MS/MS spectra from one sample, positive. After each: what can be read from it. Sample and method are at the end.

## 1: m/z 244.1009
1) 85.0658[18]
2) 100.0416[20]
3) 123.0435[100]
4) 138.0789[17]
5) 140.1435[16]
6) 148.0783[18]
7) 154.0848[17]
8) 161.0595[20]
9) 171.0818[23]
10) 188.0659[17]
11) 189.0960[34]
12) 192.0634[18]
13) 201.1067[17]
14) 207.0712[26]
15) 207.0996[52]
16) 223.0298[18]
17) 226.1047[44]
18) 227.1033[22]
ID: By mass alone: 140.1435 C9H18N+, 123.0435 C7H7O2+. Formula: undetermined. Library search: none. It comes off at 0.7 min.

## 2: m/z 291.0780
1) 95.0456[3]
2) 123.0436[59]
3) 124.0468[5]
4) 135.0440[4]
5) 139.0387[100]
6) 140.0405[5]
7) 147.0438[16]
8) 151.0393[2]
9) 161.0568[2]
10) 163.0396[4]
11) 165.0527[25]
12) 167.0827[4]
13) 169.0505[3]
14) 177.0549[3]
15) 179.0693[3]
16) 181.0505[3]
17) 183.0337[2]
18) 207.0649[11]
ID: By mass alone: 139.0387 C7H7O3+, 123.0436 C7H7O2+. Formula: undetermined. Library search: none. It comes off at 1.6 min.

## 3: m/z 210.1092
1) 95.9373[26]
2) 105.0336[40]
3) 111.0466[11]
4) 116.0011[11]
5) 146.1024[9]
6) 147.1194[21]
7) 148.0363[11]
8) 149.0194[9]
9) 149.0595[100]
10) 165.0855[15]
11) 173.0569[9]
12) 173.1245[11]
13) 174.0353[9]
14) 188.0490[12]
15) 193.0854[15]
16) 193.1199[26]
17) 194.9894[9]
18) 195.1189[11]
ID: Formula: undetermined. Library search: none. It comes off at 2.4 min.

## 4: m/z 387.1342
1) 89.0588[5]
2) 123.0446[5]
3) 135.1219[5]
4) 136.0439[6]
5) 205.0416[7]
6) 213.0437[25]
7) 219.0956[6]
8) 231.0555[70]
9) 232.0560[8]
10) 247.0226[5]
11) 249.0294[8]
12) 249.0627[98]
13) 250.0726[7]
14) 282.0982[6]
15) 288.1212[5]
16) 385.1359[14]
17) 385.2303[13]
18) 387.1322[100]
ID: Reads as metal adduct ion. It comes off at 2.5 min.

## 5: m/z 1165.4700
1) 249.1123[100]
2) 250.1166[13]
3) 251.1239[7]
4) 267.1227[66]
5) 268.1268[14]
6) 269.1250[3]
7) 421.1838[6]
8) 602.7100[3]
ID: Tentatively Lyoniresinol 9'-glucoside, COc1cc(C2c3c(cc(OC)c(O)c3OC)CC(CO)C2COC2OC(CO)C(O)C(O)C2O)cc(OC)c1O or a related isomer (C28H38O13, [2M+H]+). Another ion of the same compound would help confirm this. It comes off at 2.6 min.
Peak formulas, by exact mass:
  249.1123 C14H17O4+
  267.1227 C14H19O5+
  421.1838 C22H29O8+

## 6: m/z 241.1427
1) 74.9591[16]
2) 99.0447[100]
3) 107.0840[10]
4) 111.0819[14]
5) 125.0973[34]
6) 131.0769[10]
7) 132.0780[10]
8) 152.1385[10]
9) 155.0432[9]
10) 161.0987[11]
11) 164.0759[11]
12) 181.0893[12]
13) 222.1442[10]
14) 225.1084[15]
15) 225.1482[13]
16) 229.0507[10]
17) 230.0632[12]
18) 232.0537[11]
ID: Tentative composition C13H21O4+. This scan alone may not settle the call. It comes off at 2.6 min.

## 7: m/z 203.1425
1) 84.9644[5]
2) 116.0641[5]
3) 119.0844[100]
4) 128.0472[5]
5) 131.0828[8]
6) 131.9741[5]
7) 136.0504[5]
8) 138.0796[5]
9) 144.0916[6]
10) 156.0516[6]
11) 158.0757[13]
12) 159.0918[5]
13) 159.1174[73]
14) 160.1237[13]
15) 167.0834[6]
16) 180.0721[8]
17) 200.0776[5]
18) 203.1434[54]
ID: Composition C14H19O+; not identified further. This scan alone may not settle the call. It comes off at 2.7 min.
Peak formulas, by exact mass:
  119.0844 C9H11+
  159.1174 C12H15+
  203.1434 C14H19O+ (precursor)

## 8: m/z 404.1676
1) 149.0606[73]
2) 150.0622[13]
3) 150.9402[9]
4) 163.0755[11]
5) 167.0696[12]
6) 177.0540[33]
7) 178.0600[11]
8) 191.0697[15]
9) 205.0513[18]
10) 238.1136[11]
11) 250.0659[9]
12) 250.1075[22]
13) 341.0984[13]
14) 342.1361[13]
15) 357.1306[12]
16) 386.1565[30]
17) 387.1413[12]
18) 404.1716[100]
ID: Losses from the precursor: NH3 to 387.1413, H2O to 386.1565. Formula: undetermined. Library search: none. It comes off at 2.8 min.

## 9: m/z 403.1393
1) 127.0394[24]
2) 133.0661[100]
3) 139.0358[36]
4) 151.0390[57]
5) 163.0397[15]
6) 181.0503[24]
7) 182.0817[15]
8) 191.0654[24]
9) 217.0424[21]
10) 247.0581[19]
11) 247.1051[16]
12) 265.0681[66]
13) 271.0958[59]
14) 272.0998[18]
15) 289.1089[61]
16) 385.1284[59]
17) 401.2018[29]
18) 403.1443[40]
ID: Losses from the precursor: H2O to 385.1284, C5H8O4 to 271.0958. By mass alone: 127.0394 C6H7O3+. Formula: undetermined. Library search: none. It comes off at 3.0 min.

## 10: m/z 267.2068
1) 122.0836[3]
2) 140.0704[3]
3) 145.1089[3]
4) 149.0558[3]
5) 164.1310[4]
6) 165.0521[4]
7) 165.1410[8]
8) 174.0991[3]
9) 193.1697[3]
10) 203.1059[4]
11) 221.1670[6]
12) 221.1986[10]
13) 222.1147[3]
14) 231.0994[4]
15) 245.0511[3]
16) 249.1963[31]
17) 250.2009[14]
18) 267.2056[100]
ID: Composition C15H27N2O2+; not identified further. It comes off at 3.3 min.

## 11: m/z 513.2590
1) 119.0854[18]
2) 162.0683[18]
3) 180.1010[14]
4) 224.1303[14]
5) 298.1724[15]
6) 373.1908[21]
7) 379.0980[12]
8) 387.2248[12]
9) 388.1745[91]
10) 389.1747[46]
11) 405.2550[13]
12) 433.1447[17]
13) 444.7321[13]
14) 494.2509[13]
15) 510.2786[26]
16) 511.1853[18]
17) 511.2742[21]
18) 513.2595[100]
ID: By mass alone: 119.0854 C9H11+. Formula: undetermined. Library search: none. It comes off at 3.6 min.

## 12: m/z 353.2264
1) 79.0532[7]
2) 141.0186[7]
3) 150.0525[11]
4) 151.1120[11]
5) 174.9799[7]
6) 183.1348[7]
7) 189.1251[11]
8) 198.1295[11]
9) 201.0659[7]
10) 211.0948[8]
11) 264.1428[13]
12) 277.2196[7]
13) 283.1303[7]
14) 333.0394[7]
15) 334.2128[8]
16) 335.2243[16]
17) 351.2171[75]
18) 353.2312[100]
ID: By mass alone: 151.1120 C10H15O+, 141.0186 C6H5O4+. Formula: undetermined. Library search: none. It comes off at 4.4 min.

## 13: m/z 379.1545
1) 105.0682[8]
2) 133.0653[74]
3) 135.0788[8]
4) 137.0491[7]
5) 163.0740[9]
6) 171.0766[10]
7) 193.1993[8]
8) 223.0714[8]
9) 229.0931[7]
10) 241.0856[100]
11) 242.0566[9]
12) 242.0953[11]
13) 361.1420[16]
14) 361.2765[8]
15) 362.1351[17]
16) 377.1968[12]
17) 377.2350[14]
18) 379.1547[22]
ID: Tentative composition C23H23O5+. It comes off at 4.6 min.
Peak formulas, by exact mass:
  133.0653 C9H9O+
  163.0740 C10H11O2+
  241.0856 C15H13O3+
  361.1420 C23H21O4+
  379.1547 C23H23O5+ (precursor)

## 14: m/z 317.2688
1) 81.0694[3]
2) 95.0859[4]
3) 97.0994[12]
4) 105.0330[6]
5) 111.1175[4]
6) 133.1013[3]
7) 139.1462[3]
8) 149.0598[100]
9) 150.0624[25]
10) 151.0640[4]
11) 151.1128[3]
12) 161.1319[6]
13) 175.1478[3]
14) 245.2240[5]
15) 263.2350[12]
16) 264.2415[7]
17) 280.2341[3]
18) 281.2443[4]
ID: Composition C18H37O4+; not identified further. This scan alone may not settle the call. It comes off at 4.9 min.

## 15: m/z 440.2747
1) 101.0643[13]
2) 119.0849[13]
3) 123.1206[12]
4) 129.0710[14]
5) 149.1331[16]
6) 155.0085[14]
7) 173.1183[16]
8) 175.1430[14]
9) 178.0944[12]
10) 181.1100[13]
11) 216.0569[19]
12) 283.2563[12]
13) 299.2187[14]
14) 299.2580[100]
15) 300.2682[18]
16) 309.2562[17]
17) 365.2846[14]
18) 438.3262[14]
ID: By mass alone: 119.0849 C9H11+. Formula: undetermined. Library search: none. It comes off at 5.2 min.

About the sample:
Organism or sample type: Homo sapiens
Mass spectrometer: maXis
Material: feces
Data set: Danone fermentation study
Tags: fecal, fermentation, fermented foods
